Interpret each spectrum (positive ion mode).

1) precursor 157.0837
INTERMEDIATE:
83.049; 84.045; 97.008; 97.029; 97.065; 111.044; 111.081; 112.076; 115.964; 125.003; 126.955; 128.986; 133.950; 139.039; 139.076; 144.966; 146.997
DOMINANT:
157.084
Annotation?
Best ion formula, uncertain: C6H14NaO3+. The call may need more than this one scan. Elutes at 2.3 min.

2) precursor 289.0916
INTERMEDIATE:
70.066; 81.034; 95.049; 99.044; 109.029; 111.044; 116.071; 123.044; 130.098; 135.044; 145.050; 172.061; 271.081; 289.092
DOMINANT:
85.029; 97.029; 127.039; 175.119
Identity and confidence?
Neutral losses: H2O to 271.081, C6H10O5 to 127.039, C6H12O6 to 109.029. By mass alone: 145.050 C6H9O4+, 130.098 C5H12N3O+, 127.039 C6H7O3+, 123.044 C7H7O2+, 116.071 C5H10NO2+, 111.044 C6H7O2+, 109.029 C6H5O2+, 99.044 C5H7O2+, 97.029 C5H5O2+, 95.049 C6H7O+, 85.029 C4H5O2+, 81.034 C5H5O+, 70.066 C4H8N+. Formula: undetermined. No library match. Elutes at 1.2 min.

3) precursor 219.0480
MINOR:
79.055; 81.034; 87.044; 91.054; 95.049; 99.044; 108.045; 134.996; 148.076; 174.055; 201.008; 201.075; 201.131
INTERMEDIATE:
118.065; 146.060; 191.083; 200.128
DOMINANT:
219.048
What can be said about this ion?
By mass alone: 95.049 C6H7O+, 91.054 C7H7+, 87.044 C4H7O2+, 81.034 C5H5O+, 79.055 C6H7+. Formula: undetermined. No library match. Elutes at 1.6 min.

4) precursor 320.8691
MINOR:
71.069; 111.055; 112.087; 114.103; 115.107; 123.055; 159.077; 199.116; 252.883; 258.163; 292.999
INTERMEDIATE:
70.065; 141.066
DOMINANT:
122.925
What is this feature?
By mass alone: 114.103 C5H12N3+, 111.055 C5H7N2O+, 70.065 C4H8N+. Formula: undetermined. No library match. Elutes at 0.9 min.

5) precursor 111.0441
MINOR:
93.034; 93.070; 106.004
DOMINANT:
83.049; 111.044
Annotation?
Ion C6H7O2+, likely [M+H]+ of C6H6O2; structure open. Elutes at 3.6 min.
Peak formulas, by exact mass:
m/z 83.049 C5H7O+ (loss of CO)
m/z 111.044 C6H7O2+ precursor
Possible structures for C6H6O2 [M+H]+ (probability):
Hydroquinone, Oc1ccc(O)cc1, p=0.09
Resorcinol, Oc1cccc(O)c1, p=0.06
Catechol, Oc1ccccc1O, p=0.06
5-Methylfurfural, Cc1ccc(C=O)o1, p=0.04
none of these, p=0.75

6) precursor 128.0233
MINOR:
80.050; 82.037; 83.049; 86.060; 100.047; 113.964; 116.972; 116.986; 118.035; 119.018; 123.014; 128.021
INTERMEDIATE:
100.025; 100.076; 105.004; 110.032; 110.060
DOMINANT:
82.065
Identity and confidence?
Formula: undetermined. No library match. Elutes at 1.4 min.

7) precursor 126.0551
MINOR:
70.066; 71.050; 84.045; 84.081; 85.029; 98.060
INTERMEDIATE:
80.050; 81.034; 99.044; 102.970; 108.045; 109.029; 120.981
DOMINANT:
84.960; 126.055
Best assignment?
Ion C6H8NO2+, likely [M+H]+ of C6H7NO2; structure open. Elutes at 1.4 min.
Peak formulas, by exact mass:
m/z 70.066 C4H8N+ (loss of C2O2)
m/z 71.050 C4H7O+ (loss of C2HNO)
m/z 80.050 C5H6N+ (loss of CH2O2)
m/z 81.034 C5H5O+ (loss of CH3NO)
m/z 84.045 C4H6NO+ (loss of C2H2O)
m/z 98.060 C5H8NO+ (loss of CO)
m/z 99.044 C5H7O2+ (loss of HCN)
m/z 108.045 C6H6NO+ (loss of H2O)
m/z 109.029 C6H5O2+ (loss of NH3)
m/z 126.055 C6H8NO2+ precursor
Possible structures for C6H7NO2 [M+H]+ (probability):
4-Aminocatechol, Nc1ccc(O)c(O)c1, p=0.19
aminohydroquinone, Nc1cc(O)ccc1O, p=0.05
none of these, p=0.76

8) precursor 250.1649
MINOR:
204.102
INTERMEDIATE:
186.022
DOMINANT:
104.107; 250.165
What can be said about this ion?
Neutral losses: C6H10O4 to 104.107. By mass alone: 104.107 C5H14NO+. Candidate ion formulas, none certain: C11H24NO5+, score 0.55. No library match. Elutes at 1.0 min.

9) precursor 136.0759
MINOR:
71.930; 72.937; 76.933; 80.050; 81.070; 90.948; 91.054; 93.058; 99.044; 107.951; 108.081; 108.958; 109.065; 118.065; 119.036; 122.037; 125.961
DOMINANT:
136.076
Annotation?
The ion is C8H10NO+. Elutes at 3.3 min.
Peak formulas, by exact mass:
m/z 80.050 C5H6N+ (loss of C3H4O)
m/z 81.070 C6H9+ (loss of C2HNO)
m/z 91.054 C7H7+ (loss of CH3NO)
m/z 93.058 C6H7N+•
m/z 108.081 C7H10N+ (loss of CO)
m/z 109.065 C7H9O+ (loss of HCN)
m/z 118.065 C8H8N+ (loss of H2O)
m/z 136.076 C8H10NO+ precursor

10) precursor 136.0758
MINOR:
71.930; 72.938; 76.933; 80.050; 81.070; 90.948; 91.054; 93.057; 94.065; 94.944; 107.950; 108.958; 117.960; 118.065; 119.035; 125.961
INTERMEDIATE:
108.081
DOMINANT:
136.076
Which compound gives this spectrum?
The ion is C8H10NO+. Elutes at 0.7 min.

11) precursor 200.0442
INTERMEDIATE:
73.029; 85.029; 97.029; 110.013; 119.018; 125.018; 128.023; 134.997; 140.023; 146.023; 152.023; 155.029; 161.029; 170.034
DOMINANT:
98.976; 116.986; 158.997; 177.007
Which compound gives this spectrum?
Reads as calcium adduct ion (CaC4H13N2O3Na+). Elutes at 1.1 min.

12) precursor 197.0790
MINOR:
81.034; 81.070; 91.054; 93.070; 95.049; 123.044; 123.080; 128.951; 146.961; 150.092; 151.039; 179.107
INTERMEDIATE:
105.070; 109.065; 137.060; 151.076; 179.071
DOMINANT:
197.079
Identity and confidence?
Best ion formula, uncertain: C8H14NaO4+. A better scan would help confirm this. Elutes at 3.7 min.

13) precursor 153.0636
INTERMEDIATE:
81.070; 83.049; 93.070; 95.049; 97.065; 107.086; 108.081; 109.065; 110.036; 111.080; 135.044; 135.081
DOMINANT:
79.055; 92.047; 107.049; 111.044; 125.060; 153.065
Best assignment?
By mass alone: 83.049 C5H7O+. Formula: undetermined. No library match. Elutes at 2.3 min.

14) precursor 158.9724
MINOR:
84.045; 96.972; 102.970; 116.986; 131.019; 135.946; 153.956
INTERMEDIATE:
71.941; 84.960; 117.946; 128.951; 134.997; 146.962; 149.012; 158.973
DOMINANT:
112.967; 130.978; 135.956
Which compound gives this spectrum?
Likely inorganic or metal-containing ion. Elutes at 0.8 min.

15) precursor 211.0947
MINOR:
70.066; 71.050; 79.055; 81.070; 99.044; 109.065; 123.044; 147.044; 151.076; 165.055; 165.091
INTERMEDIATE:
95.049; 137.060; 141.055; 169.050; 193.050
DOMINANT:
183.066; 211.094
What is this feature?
Best ion formula, uncertain: C9H16NaO4+. The call may need more than this one scan. Elutes at 3.3 min.

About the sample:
Source: Solanum lycopersicum
Instrument: Q Exactive
Extract: methanol-water (1:1)
Material: Seed
Method: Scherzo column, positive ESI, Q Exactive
Project: Tomato Endophyte Positive Mode
